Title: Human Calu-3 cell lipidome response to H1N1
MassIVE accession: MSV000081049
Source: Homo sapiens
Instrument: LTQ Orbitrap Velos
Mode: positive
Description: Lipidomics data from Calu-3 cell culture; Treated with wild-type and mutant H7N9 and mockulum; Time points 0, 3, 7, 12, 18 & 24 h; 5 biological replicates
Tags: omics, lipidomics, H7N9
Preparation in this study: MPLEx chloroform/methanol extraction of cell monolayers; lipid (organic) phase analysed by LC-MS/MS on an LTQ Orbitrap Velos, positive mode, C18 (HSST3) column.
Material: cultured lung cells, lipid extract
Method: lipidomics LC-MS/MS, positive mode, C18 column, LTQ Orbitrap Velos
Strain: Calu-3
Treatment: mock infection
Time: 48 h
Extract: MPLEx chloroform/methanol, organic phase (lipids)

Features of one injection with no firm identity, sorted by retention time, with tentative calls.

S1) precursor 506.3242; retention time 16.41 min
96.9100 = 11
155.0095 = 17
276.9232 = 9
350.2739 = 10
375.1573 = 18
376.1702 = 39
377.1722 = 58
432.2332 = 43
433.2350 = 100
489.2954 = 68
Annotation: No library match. Ranked ion formulas (unconfirmed): C25H49NO7P+ (score 0.64, explains 47%); C27H44N3O6+ (score 0.33, explains 42%).

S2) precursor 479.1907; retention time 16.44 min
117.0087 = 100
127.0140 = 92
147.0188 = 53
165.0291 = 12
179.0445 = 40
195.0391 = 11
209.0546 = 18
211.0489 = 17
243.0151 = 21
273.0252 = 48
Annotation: Likely calcium adduct ion: CaC18H35N2O10+.

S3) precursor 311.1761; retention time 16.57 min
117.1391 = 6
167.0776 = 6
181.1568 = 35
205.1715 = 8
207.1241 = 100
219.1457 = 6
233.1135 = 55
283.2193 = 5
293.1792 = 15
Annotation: Best ion formula, uncertain: C19H23N2O2+. A better scan would help confirm this. Some main peaks are unassigned, so the spectrum may be mixed.

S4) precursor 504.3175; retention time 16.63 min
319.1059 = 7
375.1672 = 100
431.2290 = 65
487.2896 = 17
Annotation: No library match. No confident formula. Mass differences fit NH3 to 487.2896.

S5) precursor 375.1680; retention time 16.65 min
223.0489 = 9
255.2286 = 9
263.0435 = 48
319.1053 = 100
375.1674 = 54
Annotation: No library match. Ranked ion formulas (unconfirmed): C16H28N2O6P+ (score 0.32, explains 74%). Mass differences fit C4H8 to 319.1053.

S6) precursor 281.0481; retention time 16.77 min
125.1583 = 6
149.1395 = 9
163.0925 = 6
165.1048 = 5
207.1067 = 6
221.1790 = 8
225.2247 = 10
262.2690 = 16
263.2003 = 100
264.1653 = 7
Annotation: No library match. No confident formula.

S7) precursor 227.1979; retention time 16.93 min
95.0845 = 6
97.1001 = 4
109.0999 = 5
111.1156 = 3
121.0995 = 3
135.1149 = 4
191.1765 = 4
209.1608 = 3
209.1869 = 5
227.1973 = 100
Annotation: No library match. No confident formula. Mass differences fit H2O to 209.1869, 2 H2O to 191.1765.

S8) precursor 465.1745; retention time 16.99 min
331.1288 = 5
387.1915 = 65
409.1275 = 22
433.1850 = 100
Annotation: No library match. Ranked ion formulas (unconfirmed): C22H26N4NaO6+ (score 0.08, explains 90%).

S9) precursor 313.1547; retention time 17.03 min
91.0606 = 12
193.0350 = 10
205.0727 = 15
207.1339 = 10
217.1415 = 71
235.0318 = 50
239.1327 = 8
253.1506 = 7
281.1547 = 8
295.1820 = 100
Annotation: Best ion formula, uncertain: C18H21N2O3+. Some main peaks are unassigned, so the spectrum may be mixed.

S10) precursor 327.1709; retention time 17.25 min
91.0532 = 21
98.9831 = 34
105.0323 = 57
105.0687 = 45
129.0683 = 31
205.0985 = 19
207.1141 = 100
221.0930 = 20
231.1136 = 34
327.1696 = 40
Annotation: Best ion formula, uncertain: C19H23N2O3+. A better scan would help confirm this.

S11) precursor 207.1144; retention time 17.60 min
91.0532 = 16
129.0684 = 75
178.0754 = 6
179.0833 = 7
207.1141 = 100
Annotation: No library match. Ranked ion formulas (unconfirmed): C14H16Na+ (score 0.16, explains 80%). Mass differences fit C6H6 to 129.0684.

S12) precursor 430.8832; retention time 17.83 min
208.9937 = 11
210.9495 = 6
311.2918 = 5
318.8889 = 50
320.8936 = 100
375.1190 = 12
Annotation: Reads as inorganic or metal-containing ion. A better scan would help confirm this.

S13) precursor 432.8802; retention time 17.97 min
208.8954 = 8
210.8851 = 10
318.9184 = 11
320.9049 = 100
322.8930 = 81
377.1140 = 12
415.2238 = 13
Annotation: Reads as inorganic or metal-containing ion. A better scan would help confirm this.

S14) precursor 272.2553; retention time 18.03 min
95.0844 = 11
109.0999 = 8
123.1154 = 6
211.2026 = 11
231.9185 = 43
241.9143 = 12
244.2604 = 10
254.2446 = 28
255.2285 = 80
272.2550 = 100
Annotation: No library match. No confident formula. Mass differences fit NH3 to 255.2285, H2O to 254.2446, CO to 244.2604.

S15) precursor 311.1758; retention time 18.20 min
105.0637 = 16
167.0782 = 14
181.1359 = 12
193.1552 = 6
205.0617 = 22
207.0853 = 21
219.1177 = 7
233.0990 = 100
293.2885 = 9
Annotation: Best ion formula, uncertain: C19H23N2O2+. A better scan would help confirm this. Some main peaks are unassigned, so the spectrum may be mixed.

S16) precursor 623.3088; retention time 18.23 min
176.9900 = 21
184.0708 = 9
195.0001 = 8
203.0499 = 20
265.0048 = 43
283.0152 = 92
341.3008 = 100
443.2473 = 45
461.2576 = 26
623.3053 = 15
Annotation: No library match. No confident formula. Mass differences fit C6H10O5 to 461.2576, C6H12O6 to 443.2473.

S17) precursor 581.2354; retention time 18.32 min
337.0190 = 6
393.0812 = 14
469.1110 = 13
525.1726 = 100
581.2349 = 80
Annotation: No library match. Ranked ion formulas (unconfirmed): C27H37N2O12+ (score 0.12, explains 91%). Mass differences fit C4H8 to 525.1726.

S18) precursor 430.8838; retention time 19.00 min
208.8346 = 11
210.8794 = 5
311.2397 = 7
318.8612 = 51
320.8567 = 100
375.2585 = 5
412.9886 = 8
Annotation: Reads as inorganic or metal-containing ion.

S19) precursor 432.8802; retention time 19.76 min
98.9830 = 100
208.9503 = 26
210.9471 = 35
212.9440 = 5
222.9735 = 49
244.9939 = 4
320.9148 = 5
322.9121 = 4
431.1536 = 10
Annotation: Reads as inorganic or metal-containing ion.

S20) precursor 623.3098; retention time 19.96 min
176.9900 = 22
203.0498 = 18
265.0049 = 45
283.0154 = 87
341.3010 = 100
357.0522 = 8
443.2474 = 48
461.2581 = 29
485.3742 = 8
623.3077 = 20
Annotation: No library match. No confident formula. Mass differences fit C6H10O5 to 461.2581, C6H12O6 to 443.2474.

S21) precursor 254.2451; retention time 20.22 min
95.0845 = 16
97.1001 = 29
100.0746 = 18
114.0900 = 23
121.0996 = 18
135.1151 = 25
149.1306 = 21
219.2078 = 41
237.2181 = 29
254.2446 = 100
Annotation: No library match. No confident formula. Mass differences fit NH3 to 237.2181, H2O + NH3 to 219.2078.

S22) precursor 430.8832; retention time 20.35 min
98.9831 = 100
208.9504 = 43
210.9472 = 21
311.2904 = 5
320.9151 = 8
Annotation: Reads as inorganic or metal-containing ion.

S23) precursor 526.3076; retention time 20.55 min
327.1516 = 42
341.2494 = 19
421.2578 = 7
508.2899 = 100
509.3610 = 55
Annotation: Best ion formula, uncertain: C33H40N3O3+. A better scan would help confirm this.

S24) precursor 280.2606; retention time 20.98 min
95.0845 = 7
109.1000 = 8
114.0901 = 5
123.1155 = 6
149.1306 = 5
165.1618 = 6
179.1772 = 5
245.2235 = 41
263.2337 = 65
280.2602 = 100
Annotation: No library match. Ranked ion formulas (unconfirmed): C16H35NNaO+ (score 0.08, explains 59%). Mass differences fit NH3 to 263.2337, H2O + NH3 to 245.2235.

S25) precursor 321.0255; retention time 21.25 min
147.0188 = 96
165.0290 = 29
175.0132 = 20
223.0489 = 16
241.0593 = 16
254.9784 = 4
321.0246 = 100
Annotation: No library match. No confident formula. Mass differences fit HPO3 to 241.0593, H3PO4 to 223.0489.

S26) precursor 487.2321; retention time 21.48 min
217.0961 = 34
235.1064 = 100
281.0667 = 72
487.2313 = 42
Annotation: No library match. Ranked ion formulas (unconfirmed): C26H32N4NaO4+ (score 0.10, explains 100%).

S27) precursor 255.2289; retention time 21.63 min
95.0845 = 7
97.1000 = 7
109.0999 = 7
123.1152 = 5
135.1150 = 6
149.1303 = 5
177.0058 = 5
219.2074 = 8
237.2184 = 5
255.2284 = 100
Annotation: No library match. No confident formula. Mass differences fit H2O to 237.2184, 2 H2O to 219.2074.

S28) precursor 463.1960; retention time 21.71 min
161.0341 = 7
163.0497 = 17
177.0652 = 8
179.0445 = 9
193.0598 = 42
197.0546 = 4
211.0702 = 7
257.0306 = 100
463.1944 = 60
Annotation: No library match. Ranked ion formulas (unconfirmed): C18H32N4O8P+ (score 0.12, explains 100%).

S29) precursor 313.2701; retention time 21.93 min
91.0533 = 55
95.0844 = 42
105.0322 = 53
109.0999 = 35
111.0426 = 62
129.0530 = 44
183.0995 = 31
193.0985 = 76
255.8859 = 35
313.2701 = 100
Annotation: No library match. No confident formula. By mass alone: 91.0533 C7H7+.

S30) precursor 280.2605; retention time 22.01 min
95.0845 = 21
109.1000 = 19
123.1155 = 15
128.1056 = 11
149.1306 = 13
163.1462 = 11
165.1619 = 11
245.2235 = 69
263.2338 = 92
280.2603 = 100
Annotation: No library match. No confident formula. Mass differences fit NH3 to 263.2338, H2O + NH3 to 245.2235.

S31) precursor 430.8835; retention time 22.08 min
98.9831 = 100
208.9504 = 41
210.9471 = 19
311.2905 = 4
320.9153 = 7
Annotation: Reads as inorganic or metal-containing ion.

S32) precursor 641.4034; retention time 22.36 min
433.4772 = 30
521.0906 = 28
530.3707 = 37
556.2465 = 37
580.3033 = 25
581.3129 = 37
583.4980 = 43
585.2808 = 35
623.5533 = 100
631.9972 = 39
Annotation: Best ion formula, uncertain: C36H58NaO8+. A better scan would help confirm this.

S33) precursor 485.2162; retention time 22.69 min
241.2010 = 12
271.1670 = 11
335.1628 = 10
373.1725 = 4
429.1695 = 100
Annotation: Best ion formula, uncertain: C25H34NaO8+. A better scan would help confirm this.

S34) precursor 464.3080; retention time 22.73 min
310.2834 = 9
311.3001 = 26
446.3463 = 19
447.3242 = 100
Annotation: Best ion formula, uncertain: C20H42N5O7+. Some main peaks are unassigned, so the spectrum may be mixed.
